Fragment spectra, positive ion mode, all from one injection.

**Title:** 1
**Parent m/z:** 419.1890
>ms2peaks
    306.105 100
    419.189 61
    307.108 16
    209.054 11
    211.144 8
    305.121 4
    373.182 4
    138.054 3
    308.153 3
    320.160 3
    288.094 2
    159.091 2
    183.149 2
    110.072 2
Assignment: C18H28N4NaO6+; most likely C18H28N4O6 as [M+Na]+. No structure assigned. Estimated probability 0.86. RT 229 s.
Structure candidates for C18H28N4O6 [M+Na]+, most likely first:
  CCC(C)C(NC(=O)C1CCCN1C(=O)CNC(=O)C1CCC(=O)N1)C(=O)O (in silico), p=0.15
  CC(C)CC(NC(=O)C1CCCN1C(=O)CNC(=O)C1CCC(=O)N1)C(=O)O (in silico), p=0.05
  not listed, p=0.80
Peak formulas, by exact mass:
  m/z 306.105 C12H17N3NaO5+ (loss of C6H11NO)
  m/z 419.189 C18H28N4NaO6+ precursor

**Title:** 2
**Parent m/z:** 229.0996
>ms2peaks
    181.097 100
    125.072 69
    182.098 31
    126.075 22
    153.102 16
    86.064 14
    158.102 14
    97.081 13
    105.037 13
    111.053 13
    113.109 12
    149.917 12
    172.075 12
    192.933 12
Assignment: Best ion formula, uncertain: C10H17N2O2S+. Estimated probability 0.58. RT 125 s.
Structure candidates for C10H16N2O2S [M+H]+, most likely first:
  cyclo(methionylpropyl), CSCCC1NC(=O)C2CCCN2C1=O, p=0.38
  not listed, p=0.62
Peak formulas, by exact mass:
  m/z 105.037 C4H9OS+ (loss of C6H8N2O)
  m/z 113.109 C6H13N2+ (loss of C4H4O2S)
  m/z 125.072 C6H9N2O+ (loss of C4H8OS)
  m/z 153.102 C8H13N2O+ (loss of C2H4OS)
  m/z 158.102 C8H16NS+ (loss of C2HNO2)
  m/z 181.097 C9H13N2O2+ (loss of CH4S)

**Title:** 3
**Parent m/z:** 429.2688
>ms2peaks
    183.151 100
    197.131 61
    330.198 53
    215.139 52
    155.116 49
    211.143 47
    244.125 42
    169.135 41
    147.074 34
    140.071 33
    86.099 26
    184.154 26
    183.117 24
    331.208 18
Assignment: Ion formula C20H37N4O6+; adduct and structure open. A better scan would help confirm this. Estimated probability 0.93. RT 163 s.
Peak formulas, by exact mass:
  m/z 140.071 C7H10NO2+
  m/z 169.135 C9H17N2O+
  m/z 183.117 C14H15+
  m/z 183.151 C10H19N2O+
  m/z 197.131 C10H17N2O2+
  m/z 215.139 C10H19N2O3+

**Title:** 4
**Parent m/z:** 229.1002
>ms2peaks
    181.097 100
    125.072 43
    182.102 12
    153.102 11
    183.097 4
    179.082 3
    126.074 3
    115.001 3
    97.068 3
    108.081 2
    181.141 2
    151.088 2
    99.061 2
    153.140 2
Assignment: [M+H]+ of C10H16N2O2S; a weak lead is cyclo(methionylpropyl), CSCCC1NC(=O)C2CCCN2C1=O or something close to it. Estimated probability 0.57. RT 157 s.
Structure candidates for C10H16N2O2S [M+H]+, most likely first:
  cyclo(methionylpropyl), CSCCC1NC(=O)C2CCCN2C1=O, p=0.57
  not listed, p=0.43
Peak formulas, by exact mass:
  m/z 125.072 C6H9N2O+ (loss of C4H8OS)
  m/z 153.102 C8H13N2O+ (loss of C2H4OS)
  m/z 181.097 C9H13N2O2+ (loss of CH4S)

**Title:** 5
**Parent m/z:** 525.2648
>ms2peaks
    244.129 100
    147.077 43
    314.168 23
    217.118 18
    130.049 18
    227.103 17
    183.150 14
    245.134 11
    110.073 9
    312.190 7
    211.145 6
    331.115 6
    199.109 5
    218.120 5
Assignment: Best ion formula, uncertain: C23H37N6O8+. Estimated probability 0.53. RT 213 s.
Peak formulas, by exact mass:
  m/z 110.073 C5H8N3+
  m/z 130.049 C5H8NO3+
  m/z 147.077 C5H11N2O3+
  m/z 183.150 C10H19N2O+
  m/z 199.109 C9H15N2O3+
  m/z 211.145 C11H19N2O2+

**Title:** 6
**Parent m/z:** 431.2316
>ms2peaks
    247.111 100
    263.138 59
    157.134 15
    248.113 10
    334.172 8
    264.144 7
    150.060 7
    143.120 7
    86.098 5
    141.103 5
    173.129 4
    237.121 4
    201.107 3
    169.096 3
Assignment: [M+H]+ of C19H34N4O5S; a weak lead is CSCCC(NC(=O)C1CCCN1C(=O)C(CC(C)C)NC(=O)C(C)N)C(=O)O or something close to it. Estimated probability 0.51. RT 240 s.
Structure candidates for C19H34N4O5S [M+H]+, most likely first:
  CCC(C)C(NC(=O)C(C)N)C(=O)N1CCCC1C(=O)NC(CCSC)C(=O)O, p=0.30
  CSCCC(NC(=O)C1CCCN1C(=O)C(CC(C)C)NC(=O)C(C)N)C(=O)O, p=0.16
  not listed, p=0.54
Peak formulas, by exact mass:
  m/z 86.098 C5H12N+
  m/z 141.103 C7H13N2O+
  m/z 143.120 C7H15N2O+
  m/z 150.060 C5H12NO2S+
  m/z 157.134 C8H17N2O+
  m/z 247.111 C10H19N2O3S+ (loss of C9H16N2O2)

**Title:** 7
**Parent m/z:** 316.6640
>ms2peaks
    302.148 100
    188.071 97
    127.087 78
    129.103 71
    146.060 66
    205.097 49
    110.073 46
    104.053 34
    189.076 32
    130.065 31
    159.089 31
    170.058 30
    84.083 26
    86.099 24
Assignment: By mass alone: 84.083 C5H10N+. Commonly read as 84.083 (lysine or pipecolate immonium), though other structures fit. No confident formula. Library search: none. RT 235 s.

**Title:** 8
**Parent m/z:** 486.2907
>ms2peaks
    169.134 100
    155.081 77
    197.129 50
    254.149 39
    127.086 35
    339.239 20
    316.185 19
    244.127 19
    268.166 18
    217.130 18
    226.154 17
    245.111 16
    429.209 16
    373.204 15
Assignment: C22H40N5O7+; most likely C22H39N5O7 as [M+H]+. No structure assigned. Estimated probability 0.89. RT 220 s.
Peak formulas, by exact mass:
  m/z 127.086 C6H11N2O+
  m/z 155.081 C7H11N2O2+
  m/z 169.134 C9H17N2O+
  m/z 197.129 C10H17N2O2+
  m/z 217.130 C8H17N4O3+
  m/z 244.127 C5H18N5O6+
  m/z 268.166 C13H22N3O3+

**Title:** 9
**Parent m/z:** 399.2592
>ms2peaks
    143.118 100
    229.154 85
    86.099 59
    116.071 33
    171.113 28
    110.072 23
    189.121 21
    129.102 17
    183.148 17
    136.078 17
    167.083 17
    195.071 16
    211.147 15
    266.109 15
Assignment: C19H35N4O5+; most likely C19H34N4O5 as [M+H]+. No structure assigned. A better scan would help confirm this. Estimated probability 0.82. RT 234 s.
Structure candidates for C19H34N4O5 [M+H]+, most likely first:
  CCC(C)C(NC(=O)C1CCCN1C(=O)C(NC(=O)C(C)N)C(C)C)C(=O)O, p=0.13
  not listed, p=0.87
Peak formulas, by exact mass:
  m/z 110.072 C5H8N3+
  m/z 116.071 C5H10NO2+
  m/z 129.102 C6H13N2O+
  m/z 143.118 C7H15N2O+
  m/z 167.083 C8H11N2O2+
  m/z 171.113 C8H15N2O2+
  m/z 195.071 C4H11N4O5+
  m/z 229.154 C11H21N2O3+ (loss of C8H14N2O2)

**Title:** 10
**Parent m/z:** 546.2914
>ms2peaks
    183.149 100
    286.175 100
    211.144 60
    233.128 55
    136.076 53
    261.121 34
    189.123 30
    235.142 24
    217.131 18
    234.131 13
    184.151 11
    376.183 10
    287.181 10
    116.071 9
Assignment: [M+H]+ of C27H39N5O7; a weak lead is CC(N)C(=O)NC(C(=O)N1CCCC1C(=O)NC(Cc1ccc(O)cc1)C(=O)N1CCCC1C(=O)O)C(C)C or something close to it. A better scan would help confirm this. Estimated probability 0.58. RT 240 s.
Structure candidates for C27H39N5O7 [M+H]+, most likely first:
  CC(N)C(=O)NC(C(=O)N1CCCC1C(=O)NC(Cc1ccc(O)cc1)C(=O)N1CCCC1C(=O)O)C(C)C, p=0.58
  not listed, p=0.42
Peak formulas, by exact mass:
  m/z 116.071 C5H10NO2+
  m/z 136.076 C8H10NO+
  m/z 183.149 C10H19N2O+
  m/z 189.123 C8H17N2O3+
  m/z 211.144 C11H19N2O2+
  m/z 217.131 C8H17N4O3+
  m/z 261.121 C9H17N4O5+
  m/z 376.183 C14H26N5O7+ (loss of C13H14)

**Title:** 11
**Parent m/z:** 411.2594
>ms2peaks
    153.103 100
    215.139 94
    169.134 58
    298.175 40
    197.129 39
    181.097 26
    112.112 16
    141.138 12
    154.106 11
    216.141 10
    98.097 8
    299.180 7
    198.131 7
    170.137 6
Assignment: C20H35N4O5+; most likely C20H34N4O5 as [M+H]+. No structure assigned. Estimated probability 0.87. RT 232 s.
Peak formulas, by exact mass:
  m/z 98.097 C6H12N+
  m/z 112.112 C7H14N+
  m/z 141.138 C8H17N2+
  m/z 153.103 C8H13N2O+
  m/z 169.134 C9H17N2O+
  m/z 181.097 C9H13N2O2+
  m/z 197.129 C10H17N2O2+
  m/z 215.139 C10H19N2O3+ (loss of C10H16N2O2)
  m/z 298.175 C14H24N3O4+ (loss of C6H11NO)

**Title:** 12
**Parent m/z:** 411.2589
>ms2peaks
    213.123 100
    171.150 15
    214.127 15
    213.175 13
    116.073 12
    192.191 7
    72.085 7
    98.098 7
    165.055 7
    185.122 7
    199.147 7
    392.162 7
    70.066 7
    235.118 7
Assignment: [M+H]+ of C20H34N4O5; a weak lead is CC(C)C(N)C(=O)NC(C(=O)N1CCCC1C(=O)N1CCCC1C(=O)O)C(C)C or something close to it. A better scan would help confirm this. Estimated probability 0.61. RT 149 s.
Structure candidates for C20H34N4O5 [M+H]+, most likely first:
  CC(C)C(N)C(=O)NC(C(=O)N1CCCC1C(=O)N1CCCC1C(=O)O)C(C)C, p=0.61
  not listed, p=0.39
Peak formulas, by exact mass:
  m/z 70.066 C4H8N+
  m/z 98.098 C6H12N+
  m/z 165.055 C9H9O3+
  m/z 171.150 C9H19N2O+
  m/z 213.123 C10H17N2O3+ (loss of C10H18N2O2)
  m/z 235.118 C11H15N4O2+ (loss of C9H20O3)

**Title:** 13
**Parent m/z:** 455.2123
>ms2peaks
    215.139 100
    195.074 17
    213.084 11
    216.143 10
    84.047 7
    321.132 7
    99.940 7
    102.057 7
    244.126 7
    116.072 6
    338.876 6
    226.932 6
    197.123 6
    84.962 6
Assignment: C20H31N4O8+; most likely C20H30N4O8 as [M+H]+. No structure assigned. A better scan would help confirm this. Estimated probability 0.86. RT 128 s.
Structure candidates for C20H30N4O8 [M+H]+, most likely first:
  CC(C)C(NC(=O)C1CCCN1C(=O)C(CCC(=O)O)NC(=O)C1CCC(=O)N1)C(=O)O (in silico), p=0.13
  not listed, p=0.87
Peak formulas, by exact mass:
  m/z 116.072 C5H10NO2+
  m/z 195.074 C4H11N4O5+
  m/z 197.123 C5H17N4O4+
  m/z 213.084 C4H13N4O6+
  m/z 215.139 C10H19N2O3+

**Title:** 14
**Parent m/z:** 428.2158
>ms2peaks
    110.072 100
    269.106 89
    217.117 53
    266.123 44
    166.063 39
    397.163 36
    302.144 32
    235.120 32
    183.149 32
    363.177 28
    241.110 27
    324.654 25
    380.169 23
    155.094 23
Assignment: No confident formula. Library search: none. RT 218 s.

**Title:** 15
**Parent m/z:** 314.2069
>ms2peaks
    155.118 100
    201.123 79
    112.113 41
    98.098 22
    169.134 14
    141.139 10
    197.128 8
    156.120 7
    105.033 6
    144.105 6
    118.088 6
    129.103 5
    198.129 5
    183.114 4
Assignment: C15H28N3O4+; most likely C15H27N3O4 as [M+H]+. No structure assigned. Likely class: Carboxylic acids and derivatives. Estimated probability 0.70. RT 228 s.
Peak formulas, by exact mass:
  m/z 98.098 C6H12N+
  m/z 105.033 C7H5O+
  m/z 112.113 C7H14N+
  m/z 118.088 C5H12NO2+ (loss of C10H16N2O2)
  m/z 129.103 C6H13N2O+ (loss of C9H15NO3)
  m/z 141.139 C8H17N2+ (loss of C7H11NO4)
  m/z 155.118 C8H15N2O+ (loss of C7H13NO3)
  m/z 169.134 C9H17N2O+ (loss of C6H11NO3)
  m/z 183.114 C9H15N2O2+ (loss of C6H13NO2)
  m/z 197.128 C10H17N2O2+ (loss of C5H11NO2)
  m/z 198.129 C14H16N+ (loss of CH12N2O4)
  m/z 201.123 C9H17N2O3+ (loss of C6H11NO)

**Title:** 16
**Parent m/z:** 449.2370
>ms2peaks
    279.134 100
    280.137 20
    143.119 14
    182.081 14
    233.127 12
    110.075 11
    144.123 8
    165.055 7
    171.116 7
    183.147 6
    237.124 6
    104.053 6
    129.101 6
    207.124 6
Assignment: C22H33N4O6+; most likely C22H32N4O6 as [M+H]+. No structure assigned. A better scan would help confirm this. Estimated probability 0.88. RT 204 s.
Structure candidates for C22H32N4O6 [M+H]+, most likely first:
  CCC(C)C(NC(=O)CN)C(=O)N1CCCC1C(=O)NC(Cc1ccc(O)cc1)C(=O)O (in silico), p=0.14
  not listed, p=0.86
Peak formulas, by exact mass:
  m/z 143.119 C7H15N2O+
  m/z 165.055 C9H9O3+
  m/z 171.116 C13H15+
  m/z 182.081 C9H12NO3+
  m/z 233.127 C8H17N4O4+
  m/z 237.124 C12H17N2O3+

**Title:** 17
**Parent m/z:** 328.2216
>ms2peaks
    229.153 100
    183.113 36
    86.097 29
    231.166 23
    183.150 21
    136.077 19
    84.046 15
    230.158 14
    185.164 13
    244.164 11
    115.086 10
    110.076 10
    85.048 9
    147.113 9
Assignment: Best ion formula, uncertain: C16H30N3O4+. Estimated probability 0.61. RT 206 s.
Structure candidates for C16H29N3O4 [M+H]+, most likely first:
  CCC(C)C(NC(=O)C1CCCN1C(=O)C(N)C(C)C)C(=O)O, p=0.37
  Diprotin B, CC(C)CC(NC(=O)C1CCCN1C(=O)C(N)C(C)C)C(=O)O, p=0.08
  not listed, p=0.55
Peak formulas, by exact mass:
  m/z 84.046 C4H6NO+
  m/z 86.097 C5H12N+
  m/z 115.086 C5H11N2O+
  m/z 136.077 C8H10NO+ (loss of C8H20N2O3)
  m/z 147.113 C6H15N2O2+ (loss of C10H15NO2)
  m/z 183.113 C9H15N2O2+ (loss of C7H15NO2)
  m/z 183.150 C10H19N2O+ (loss of C6H11NO3)
  m/z 185.164 C10H21N2O+ (loss of C6H9NO3)
  m/z 229.153 C11H21N2O3+ (loss of C5H9NO)
  m/z 244.164 C11H22N3O3+ (loss of C5H8O)

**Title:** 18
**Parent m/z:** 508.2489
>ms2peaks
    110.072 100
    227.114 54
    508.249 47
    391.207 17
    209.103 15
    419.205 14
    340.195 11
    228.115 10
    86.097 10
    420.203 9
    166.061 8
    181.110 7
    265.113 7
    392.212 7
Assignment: C22H34N7O7+; most likely C22H33N7O7 as [M+H]+. No structure assigned. Estimated probability 0.90. RT 129 s.
Structure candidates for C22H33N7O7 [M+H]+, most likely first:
  CC(C)CC(NC(=O)CNC(=O)C1CCC(=O)N1)C(=O)NC(Cc1cnc[nH]1)C(=O)NC(C)C(=O)O (in silico), p=0.07
  CCC(C)C(NC(=O)CNC(=O)C1CCC(=O)N1)C(=O)NC(Cc1cnc[nH]1)C(=O)NC(C)C(=O)O (in silico), p=0.05
  not listed, p=0.88
Peak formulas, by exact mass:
  m/z 86.097 C5H12N+
  m/z 110.072 C5H8N3+
  m/z 166.061 C7H8N3O2+
  m/z 181.110 C8H13N4O+
  m/z 265.113 C8H17N4O6+
  m/z 419.205 C19H27N6O5+ (loss of C3H7NO2)
  m/z 420.203 C18H26N7O5+ (loss of C4H8O2)
  m/z 508.249 C22H34N7O7+ precursor

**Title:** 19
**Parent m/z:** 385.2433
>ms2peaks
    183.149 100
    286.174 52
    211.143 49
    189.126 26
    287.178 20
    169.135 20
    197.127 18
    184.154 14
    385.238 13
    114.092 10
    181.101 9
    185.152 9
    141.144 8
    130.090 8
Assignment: C18H33N4O5+; most likely C18H32N4O5 as [M+H]+. No structure assigned. A better scan would help confirm this. Estimated probability 0.93. RT 150 s.
Structure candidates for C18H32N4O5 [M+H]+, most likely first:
  CC(C)CC(NC(=O)C1CCCN1C(=O)C(N)C(C)C)C(=O)NCC(=O)O (in silico), p=0.14
  CCC(C)C(NC(=O)C1CCCN1C(=O)C(N)C(C)C)C(=O)NCC(=O)O (in silico), p=0.04
  not listed, p=0.82
Peak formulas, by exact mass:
  m/z 114.092 C6H12NO+
  m/z 169.135 C9H17N2O+
  m/z 181.101 C14H13+
  m/z 183.149 C10H19N2O+
  m/z 189.126 C8H17N2O3+ (loss of C10H16N2O2)

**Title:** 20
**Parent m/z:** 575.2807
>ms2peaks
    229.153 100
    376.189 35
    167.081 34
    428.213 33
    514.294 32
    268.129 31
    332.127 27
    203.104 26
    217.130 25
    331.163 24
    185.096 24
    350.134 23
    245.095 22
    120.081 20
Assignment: C27H39N6O8+; most likely C27H38N6O8 as [M+H]+. No structure assigned. A better scan would help confirm this. Estimated probability 0.85. RT 172 s.
Structure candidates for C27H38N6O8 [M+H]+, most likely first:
  NC(=O)CCC(NC(=O)C1CCCN1C(=O)C1CCCN1C(=O)C(N)Cc1ccccc1)C(=O)NC(CO)C(=O)O, p=0.46
  not listed, p=0.54
Peak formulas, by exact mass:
  m/z 120.081 C8H10N+
  m/z 167.081 C8H11N2O2+
  m/z 185.096 C13H13O+
  m/z 217.130 C8H17N4O3+
  m/z 229.153 C11H21N2O3+
  m/z 332.127 C16H18N3O5+

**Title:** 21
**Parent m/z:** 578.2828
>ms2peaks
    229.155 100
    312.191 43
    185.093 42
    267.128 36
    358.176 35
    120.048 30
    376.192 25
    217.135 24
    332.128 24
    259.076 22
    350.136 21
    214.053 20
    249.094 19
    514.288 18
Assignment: C24H44N5O9S+; most likely C24H43N5O9S as [M+H]+. No structure assigned. A better scan would help confirm this. Estimated probability 0.81. RT 159 s.
Peak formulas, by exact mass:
  m/z 120.048 C4H10NOS+
  m/z 185.093 C8H13N2O3+
  m/z 217.135 C13H17N2O+
  m/z 229.155 C11H21N2O3+

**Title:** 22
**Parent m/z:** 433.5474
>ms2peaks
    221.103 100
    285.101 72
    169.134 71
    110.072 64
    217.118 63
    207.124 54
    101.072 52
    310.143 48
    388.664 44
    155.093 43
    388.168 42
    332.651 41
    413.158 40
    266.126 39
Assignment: By mass alone: 101.072 C4H9N2O+. No confident formula. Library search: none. RT 204 s.

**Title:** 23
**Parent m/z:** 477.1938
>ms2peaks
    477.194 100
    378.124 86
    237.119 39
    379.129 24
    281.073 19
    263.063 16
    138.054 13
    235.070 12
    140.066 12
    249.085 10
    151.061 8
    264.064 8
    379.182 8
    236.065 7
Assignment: C20H30N4NaO8+; most likely C20H30N4O8 as [M+Na]+. No structure assigned. A better scan would help confirm this. Estimated probability 0.88. RT 160 s.
Structure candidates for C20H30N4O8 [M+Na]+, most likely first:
  CC(C)C(NC(=O)C1CCCN1C(=O)C(CCC(=O)O)NC(=O)C1CCC(=O)N1)C(=O)O (in silico), p=0.17
  not listed, p=0.83
Peak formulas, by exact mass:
  m/z 378.124 C18H20NO8+ (loss of C2H10N3Na)
  m/z 477.194 C20H30N4NaO8+ precursor

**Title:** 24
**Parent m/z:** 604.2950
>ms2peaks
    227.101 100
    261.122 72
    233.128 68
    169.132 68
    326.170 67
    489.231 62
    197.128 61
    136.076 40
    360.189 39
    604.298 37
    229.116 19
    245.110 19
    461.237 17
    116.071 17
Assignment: [M+H]+ of C29H41N5O9; probably beta-casochemotide-1, CC(C)C(NC(=O)C1CCCN1C(=O)C(N)Cc1ccc(O)cc1)C(=O)NC(CCC(=O)O)C(=O)N1CCCC1C(=O)O or a near isomer. Likely class: Polypeptides. Estimated probability 0.72. RT 217 s.
Structure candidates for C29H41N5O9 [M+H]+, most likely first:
  beta-casochemotide-1, CC(C)C(NC(=O)C1CCCN1C(=O)C(N)Cc1ccc(O)cc1)C(=O)NC(CCC(=O)O)C(=O)N1CCCC1C(=O)O, p=0.72
  not listed, p=0.28
Peak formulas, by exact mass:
  m/z 116.071 C5H10NO2+
  m/z 136.076 C8H10NO+
  m/z 233.128 C13H17N2O2+
  m/z 360.189 C14H26N5O6+
  m/z 461.237 C23H33N4O6+ (loss of C6H9NO3)
  m/z 489.231 C24H33N4O7+ (loss of C5H9NO2)
  m/z 604.298 C29H42N5O9+ precursor

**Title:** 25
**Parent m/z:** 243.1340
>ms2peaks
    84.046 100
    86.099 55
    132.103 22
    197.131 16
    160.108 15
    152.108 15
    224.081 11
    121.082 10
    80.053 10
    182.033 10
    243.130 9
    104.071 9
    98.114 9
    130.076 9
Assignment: Best ion formula, uncertain: C11H19N2O4+. Estimated probability 0.61. RT 194 s.
Structure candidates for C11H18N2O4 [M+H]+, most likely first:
  Pyroglutamylleucine, CC(C)CC(NC(=O)C1CCC(=O)N1)C(=O)O, p=0.15
  not listed, p=0.85
Peak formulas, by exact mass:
  m/z 84.046 C4H6NO+ (loss of C7H13NO3)
  m/z 86.099 C5H12N+ (loss of C6H7NO4)
  m/z 104.071 C4H10NO2+ (loss of C7H9NO2)
  m/z 132.103 C6H14NO2+ (loss of C5H5NO2)
  m/z 152.108 C9H14NO+ (loss of C2H5NO3)
  m/z 197.131 C10H17N2O2+ (loss of CH2O2)

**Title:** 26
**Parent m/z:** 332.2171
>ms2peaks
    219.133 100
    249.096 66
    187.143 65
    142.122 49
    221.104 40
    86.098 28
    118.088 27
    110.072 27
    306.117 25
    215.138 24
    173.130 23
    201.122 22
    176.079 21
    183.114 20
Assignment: C15H30N3O5+; most likely C15H29N3O5 as [M+H]+. No structure assigned. A better scan would help confirm this. Estimated probability 0.92. RT 199 s.
Structure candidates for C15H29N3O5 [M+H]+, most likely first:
  Leu-Thr-Val, CC(C)CC(N)C(=O)NC(C(=O)NC(C(=O)O)C(C)C)C(C)O, p=0.07
  Ile-Thr-Val, CCC(C)C(N)C(=O)NC(C(=O)NC(C(=O)O)C(C)C)C(C)O, p=0.04
  not listed, p=0.89
Peak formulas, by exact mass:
  m/z 86.098 C5H12N+
  m/z 110.072 C5H8N3+
  m/z 118.088 C5H12NO2+
  m/z 142.122 C8H16NO+ (loss of C7H14N2O4)
  m/z 173.130 C8H17N2O2+ (loss of C7H13NO3)
  m/z 183.114 C9H15N2O2+ (loss of C6H15NO3)
  m/z 187.143 C9H19N2O2+ (loss of C6H11NO3)
  m/z 201.122 C9H17N2O3+ (loss of C6H13NO2)
  m/z 215.138 C10H19N2O3+ (loss of C5H11NO2)
  m/z 219.133 C9H19N2O4+ (loss of C6H11NO)

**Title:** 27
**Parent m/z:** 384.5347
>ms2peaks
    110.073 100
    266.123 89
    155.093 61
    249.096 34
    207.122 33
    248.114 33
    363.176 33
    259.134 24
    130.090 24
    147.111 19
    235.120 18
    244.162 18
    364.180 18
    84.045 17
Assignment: By mass alone: 84.045 C4H6NO+. Commonly read as 84.045 (glutamate or glutamine fragment), though other structures fit. No confident formula. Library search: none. RT 189 s.

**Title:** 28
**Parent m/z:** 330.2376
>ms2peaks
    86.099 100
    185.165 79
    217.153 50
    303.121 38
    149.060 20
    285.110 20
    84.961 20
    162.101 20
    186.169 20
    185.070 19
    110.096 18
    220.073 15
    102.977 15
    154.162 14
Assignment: Ion formula C16H32N3O4+; adduct and structure open. A better scan would help confirm this. Much of the strong signal is not assigned to this ion. RT 220 s.

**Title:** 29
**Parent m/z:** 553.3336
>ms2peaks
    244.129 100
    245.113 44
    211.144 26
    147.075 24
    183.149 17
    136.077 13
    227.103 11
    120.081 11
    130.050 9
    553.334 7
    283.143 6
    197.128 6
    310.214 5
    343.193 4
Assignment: [M+H]+ of C26H44N6O7; a weak lead is CC(C)CC(N)C(=O)N1CCCC1C(=O)NC(C(=O)N1CCCC1C(=O)NC(CCC(N)=O)C(=O)O)C(C)C or something close to it. Estimated probability 0.57. RT 233 s.
Structure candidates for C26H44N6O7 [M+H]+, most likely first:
  CC(C)CC(N)C(=O)N1CCCC1C(=O)NC(C(=O)N1CCCC1C(=O)NC(CCC(N)=O)C(=O)O)C(C)C, p=0.57
  CCC(C)C(N)C(=O)N1CCCC1C(=O)NC(C(=O)N1CCCC1C(=O)NC(CCC(N)=O)C(=O)O)C(C)C (in silico), p=0.05
  not listed, p=0.38
Peak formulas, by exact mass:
  m/z 120.081 C8H10N+
  m/z 130.050 C5H8NO3+
  m/z 136.077 C8H10NO+
  m/z 183.149 C10H19N2O+
  m/z 197.128 C10H17N2O2+
  m/z 211.144 C11H19N2O2+
  m/z 553.334 C26H45N6O7+ precursor

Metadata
Instrument: maxis
Preparation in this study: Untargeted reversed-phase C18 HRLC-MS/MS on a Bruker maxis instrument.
Medium: CA-MHB
Run type: medium control
Project: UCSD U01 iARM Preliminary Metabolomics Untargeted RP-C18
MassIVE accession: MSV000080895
